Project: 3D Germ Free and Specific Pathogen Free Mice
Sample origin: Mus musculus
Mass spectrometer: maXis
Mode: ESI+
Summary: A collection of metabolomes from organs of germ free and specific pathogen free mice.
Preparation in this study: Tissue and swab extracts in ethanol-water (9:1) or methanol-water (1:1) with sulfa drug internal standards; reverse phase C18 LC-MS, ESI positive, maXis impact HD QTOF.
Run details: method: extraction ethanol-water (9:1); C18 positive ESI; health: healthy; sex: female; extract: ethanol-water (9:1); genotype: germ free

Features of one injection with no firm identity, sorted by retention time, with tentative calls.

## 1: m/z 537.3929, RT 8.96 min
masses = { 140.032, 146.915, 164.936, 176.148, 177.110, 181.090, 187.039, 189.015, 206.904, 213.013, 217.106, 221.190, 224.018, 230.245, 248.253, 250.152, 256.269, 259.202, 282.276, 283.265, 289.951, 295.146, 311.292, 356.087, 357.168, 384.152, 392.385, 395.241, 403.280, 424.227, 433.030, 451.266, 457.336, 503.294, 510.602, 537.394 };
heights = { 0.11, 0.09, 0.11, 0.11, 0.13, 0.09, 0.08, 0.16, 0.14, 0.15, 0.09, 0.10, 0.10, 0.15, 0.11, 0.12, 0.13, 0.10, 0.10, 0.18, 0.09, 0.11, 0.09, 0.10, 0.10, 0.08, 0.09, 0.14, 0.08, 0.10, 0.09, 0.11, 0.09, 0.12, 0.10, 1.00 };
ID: Ion formula probably C35H53O4+. A better scan would help confirm this. Some main peaks are unassigned, so the spectrum may be mixed.

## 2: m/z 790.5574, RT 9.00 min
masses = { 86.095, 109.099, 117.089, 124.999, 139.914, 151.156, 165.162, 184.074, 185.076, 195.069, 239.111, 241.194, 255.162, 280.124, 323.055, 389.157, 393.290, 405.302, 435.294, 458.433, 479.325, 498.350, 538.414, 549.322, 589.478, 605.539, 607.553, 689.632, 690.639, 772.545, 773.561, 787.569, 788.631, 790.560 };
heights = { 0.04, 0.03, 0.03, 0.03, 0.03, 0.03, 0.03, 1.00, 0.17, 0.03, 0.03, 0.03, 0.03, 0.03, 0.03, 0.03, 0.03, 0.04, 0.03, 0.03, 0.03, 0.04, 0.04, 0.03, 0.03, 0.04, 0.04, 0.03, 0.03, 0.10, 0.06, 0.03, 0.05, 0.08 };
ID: Losses from the precursor: H2O to 772.545. Peaks explained: 772.545 C42H79NO9P+, 184.074 C5H15NO4P+. A weak lead: PC 34:2;O2, C42H80NO10P, [M+H]+. (p = 0.65)

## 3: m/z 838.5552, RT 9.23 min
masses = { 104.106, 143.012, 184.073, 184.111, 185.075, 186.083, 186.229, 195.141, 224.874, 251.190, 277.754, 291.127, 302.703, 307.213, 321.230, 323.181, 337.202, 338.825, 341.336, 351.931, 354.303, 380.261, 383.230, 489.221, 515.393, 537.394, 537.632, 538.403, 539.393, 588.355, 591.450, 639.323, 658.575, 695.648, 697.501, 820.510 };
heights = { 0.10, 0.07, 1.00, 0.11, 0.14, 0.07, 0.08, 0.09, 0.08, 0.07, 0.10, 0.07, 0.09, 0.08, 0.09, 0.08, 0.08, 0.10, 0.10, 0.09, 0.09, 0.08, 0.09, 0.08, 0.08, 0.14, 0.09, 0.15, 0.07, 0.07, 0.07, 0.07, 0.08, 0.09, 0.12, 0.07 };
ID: Ion formula probably C44H82NNaO10P+. Another ion of the same compound would help confirm this. (p = 0.73)

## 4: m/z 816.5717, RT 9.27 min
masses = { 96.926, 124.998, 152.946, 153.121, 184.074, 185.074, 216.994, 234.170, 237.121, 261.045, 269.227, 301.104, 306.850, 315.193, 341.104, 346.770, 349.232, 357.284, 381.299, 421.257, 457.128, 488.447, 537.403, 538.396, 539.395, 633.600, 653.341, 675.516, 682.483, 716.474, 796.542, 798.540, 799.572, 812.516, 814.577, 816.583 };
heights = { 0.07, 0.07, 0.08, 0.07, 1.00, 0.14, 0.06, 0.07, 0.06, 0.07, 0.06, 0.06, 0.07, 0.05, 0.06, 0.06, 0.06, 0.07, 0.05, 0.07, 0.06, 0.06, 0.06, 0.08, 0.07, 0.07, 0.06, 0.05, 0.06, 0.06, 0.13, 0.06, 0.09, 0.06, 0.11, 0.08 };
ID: Probably PC 36:3;O2, C44H82NO10P, as [M+H]+. (p = 0.75)

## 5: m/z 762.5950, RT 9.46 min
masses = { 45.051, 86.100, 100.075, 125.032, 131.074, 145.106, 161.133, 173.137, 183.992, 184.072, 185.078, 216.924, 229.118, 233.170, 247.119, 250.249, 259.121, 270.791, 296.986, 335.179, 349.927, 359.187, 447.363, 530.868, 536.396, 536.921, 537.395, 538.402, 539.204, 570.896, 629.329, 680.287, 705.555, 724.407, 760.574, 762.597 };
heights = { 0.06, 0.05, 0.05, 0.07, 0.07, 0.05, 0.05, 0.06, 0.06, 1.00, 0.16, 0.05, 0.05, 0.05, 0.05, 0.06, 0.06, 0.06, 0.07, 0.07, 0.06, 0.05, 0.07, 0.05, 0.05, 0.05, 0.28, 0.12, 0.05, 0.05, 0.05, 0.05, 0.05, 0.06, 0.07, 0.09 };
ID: Ion formula probably C42H85NO8P+. A better scan would help confirm this. (p = 0.84)

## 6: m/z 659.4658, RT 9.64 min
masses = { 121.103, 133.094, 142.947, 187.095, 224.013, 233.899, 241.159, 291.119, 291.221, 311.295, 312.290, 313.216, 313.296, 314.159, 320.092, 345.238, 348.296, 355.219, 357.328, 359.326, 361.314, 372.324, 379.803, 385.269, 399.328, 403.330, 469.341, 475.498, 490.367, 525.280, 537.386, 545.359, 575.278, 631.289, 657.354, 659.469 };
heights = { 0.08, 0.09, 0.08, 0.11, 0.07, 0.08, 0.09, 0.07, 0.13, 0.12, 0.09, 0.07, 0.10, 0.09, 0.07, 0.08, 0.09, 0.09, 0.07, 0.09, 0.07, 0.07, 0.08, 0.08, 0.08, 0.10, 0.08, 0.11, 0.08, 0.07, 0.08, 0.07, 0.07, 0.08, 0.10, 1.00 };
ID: Ion formula probably C34H68NaO10+. Another ion of the same compound would help confirm this.

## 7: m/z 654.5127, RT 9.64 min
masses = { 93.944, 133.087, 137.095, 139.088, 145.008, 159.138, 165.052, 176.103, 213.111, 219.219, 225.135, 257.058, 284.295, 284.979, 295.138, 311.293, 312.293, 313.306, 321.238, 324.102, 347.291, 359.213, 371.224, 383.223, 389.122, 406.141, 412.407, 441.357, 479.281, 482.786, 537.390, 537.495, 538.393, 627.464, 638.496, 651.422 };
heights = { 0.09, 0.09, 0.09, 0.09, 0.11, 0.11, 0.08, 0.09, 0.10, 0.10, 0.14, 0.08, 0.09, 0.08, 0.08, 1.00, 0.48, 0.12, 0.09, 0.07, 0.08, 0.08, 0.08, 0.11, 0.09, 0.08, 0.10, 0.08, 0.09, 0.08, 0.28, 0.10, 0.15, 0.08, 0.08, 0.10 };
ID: Ion formula probably C34H72NO10+. A better scan would help confirm this. (p = 0.72)

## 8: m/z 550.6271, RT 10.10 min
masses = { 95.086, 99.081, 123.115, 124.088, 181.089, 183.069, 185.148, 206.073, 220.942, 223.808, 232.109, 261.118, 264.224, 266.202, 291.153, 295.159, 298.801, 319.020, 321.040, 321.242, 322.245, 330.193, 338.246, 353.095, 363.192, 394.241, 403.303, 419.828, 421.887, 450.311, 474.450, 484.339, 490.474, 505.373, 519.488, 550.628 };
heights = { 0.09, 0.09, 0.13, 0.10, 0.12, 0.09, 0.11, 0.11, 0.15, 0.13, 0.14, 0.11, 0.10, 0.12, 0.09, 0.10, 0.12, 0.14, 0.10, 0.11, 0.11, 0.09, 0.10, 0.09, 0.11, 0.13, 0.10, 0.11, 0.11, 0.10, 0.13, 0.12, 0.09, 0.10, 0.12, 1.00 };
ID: Ion formula probably C38H80N+. Some main peaks are unassigned, so the spectrum may be mixed.

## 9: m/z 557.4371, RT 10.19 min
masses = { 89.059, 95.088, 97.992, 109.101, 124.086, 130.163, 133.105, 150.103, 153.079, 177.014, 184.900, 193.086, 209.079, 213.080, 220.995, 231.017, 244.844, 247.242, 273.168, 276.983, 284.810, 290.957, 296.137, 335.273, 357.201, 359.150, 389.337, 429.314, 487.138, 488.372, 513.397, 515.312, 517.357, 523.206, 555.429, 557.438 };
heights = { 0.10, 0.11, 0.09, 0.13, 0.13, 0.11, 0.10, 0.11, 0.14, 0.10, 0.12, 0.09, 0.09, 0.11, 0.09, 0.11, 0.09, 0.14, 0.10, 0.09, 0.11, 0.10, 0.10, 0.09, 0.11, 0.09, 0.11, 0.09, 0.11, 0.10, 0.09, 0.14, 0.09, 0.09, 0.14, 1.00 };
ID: Ion formula probably C30H62NaO7+. Another ion of the same compound would help confirm this.

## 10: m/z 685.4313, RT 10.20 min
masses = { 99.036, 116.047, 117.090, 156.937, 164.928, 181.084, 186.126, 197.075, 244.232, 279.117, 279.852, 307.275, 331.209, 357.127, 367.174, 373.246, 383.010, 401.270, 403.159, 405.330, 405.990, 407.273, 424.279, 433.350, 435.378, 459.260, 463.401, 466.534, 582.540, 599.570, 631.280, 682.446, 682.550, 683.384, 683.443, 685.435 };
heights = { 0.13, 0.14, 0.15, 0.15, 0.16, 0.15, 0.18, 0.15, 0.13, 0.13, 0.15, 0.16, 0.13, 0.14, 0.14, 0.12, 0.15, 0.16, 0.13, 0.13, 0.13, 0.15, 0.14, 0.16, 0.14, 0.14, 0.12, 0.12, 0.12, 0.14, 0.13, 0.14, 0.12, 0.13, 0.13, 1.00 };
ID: Ion formula probably C42H63NaO4P+. Another ion of the same compound would help confirm this.

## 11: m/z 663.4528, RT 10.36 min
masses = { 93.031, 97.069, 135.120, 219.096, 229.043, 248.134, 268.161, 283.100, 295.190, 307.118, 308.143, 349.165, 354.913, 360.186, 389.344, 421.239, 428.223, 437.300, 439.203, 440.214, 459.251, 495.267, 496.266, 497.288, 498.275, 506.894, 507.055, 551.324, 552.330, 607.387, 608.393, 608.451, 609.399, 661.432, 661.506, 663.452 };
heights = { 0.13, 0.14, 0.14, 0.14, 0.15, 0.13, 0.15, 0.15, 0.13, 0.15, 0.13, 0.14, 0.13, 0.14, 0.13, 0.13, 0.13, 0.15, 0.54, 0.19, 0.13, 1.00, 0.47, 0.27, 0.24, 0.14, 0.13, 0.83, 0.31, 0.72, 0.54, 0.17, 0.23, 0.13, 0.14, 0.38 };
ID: Fragments: 607.387 C38H56O4P+, 495.267 C30H40O4P+. [M+H]+ of C42H63O4P; best candidate, uncertain: Tris(2,4-di-tert-butylphenyl)phosphate, CC(C)(C)c1ccc(OP(=O)(Oc2ccc(C(C)(C)C)cc2C(C)(C)C)Oc2ccc(C(C)(C)C)cc2C(C)(C)C)c(C(C)(C)C)c1.

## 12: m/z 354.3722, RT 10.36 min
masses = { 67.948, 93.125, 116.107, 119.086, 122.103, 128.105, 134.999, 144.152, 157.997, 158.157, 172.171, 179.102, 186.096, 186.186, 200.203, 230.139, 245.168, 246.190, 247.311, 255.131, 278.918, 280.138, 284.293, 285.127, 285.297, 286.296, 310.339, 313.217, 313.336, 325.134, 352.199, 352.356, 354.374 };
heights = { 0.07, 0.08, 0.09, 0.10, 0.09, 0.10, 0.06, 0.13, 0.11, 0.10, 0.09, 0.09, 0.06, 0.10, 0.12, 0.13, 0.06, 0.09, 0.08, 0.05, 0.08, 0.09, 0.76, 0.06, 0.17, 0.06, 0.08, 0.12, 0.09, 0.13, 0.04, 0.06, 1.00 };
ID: Main product ions: 186.186 C11H24NO+, 116.107 C6H14NO+. Likely formula C23H47NO ([M+H]+, ion C23H48NO+).

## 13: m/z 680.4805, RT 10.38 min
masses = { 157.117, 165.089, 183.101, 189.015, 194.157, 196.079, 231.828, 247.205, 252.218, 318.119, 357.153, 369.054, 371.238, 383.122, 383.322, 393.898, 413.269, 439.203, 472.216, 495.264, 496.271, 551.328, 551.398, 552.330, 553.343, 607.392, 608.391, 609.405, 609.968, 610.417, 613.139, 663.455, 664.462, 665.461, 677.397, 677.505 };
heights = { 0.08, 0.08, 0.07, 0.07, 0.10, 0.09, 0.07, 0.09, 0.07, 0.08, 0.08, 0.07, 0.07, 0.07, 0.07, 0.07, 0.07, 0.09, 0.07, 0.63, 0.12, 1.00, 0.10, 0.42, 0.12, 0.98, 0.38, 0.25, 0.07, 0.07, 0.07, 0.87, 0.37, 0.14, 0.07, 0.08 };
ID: Losses from the precursor: NH3 to 663.455. [M+NH4]+ of C42H63O4P; a weak lead is Tris(2,4-di-tert-butylphenyl)phosphate, CC(C)(C)c1ccc(OP(=O)(Oc2ccc(C(C)(C)C)cc2C(C)(C)C)Oc2ccc(C(C)(C)C)cc2C(C)(C)C)c(C(C)(C)C)c1 or something close to it. Class: Organic phosphoric acids and derivatives. (p = 0.58).
Chance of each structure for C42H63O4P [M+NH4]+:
Tris(2,4-di-tert-butylphenyl)phosphate, CC(C)(C)c1ccc(OP(=O)(Oc2ccc(C(C)(C)C)cc2C(C)(C)C)Oc2ccc(C(C)(C)C)cc2C(C)(C)C)c(C(C)(C)C)c1 0.43
other 0.57

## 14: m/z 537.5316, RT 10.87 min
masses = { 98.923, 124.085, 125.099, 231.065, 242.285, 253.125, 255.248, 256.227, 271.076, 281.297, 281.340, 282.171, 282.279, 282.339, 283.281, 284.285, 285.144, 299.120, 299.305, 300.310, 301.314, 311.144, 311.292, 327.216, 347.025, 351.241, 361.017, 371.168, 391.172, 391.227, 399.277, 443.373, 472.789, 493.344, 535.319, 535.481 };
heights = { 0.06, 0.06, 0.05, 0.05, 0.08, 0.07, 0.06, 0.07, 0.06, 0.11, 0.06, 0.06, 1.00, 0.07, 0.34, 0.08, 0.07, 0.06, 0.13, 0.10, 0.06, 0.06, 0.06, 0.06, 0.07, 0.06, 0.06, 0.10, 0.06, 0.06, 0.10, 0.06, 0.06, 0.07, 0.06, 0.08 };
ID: Likely formula C34H68N2O2 ([M+H]+, ion C34H69N2O2+). A better scan would help confirm this. (p = 0.74).
Chance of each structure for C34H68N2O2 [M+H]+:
N-[2-(hexadecanoylamino)ethyl]hexadecanamide, CCCCCCCCCCCCCCCC(=O)NCCNC(=O)CCCCCCCCCCCCCCC 0.16
2-hexyl-N-[2-(2-hexyldecanoylamino)ethyl]decanamide, CCCCCCCCC(CCCCCC)C(=O)NCCNC(=O)C(CCCCCC)CCCCCCCC 0.03
other 0.81

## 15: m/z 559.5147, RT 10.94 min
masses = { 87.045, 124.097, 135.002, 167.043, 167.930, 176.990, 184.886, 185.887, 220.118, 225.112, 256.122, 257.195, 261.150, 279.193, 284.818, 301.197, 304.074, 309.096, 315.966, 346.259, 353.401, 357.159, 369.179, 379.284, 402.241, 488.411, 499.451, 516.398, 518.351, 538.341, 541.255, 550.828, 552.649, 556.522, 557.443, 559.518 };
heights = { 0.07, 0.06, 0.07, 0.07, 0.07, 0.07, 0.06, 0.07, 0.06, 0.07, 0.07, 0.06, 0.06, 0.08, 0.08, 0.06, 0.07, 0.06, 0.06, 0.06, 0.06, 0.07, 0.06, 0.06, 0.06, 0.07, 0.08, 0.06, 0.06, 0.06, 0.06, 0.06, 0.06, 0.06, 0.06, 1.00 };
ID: Ion formula probably C34H68N2NaO2+. Another ion of the same compound would help confirm this.

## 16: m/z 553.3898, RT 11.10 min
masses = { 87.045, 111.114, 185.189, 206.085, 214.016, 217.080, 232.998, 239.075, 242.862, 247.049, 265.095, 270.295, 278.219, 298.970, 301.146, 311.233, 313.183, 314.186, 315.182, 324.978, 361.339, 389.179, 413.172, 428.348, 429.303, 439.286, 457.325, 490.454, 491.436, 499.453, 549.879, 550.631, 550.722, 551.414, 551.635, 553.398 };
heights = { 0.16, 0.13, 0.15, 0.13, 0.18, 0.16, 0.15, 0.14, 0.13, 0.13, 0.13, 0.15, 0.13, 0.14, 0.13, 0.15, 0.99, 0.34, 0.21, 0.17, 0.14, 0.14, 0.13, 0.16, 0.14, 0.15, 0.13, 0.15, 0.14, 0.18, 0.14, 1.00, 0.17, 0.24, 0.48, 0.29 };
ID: Ion formula probably C30H58NaO5S+. A better scan would help confirm this. Some main peaks are unassigned, so the spectrum may be mixed.
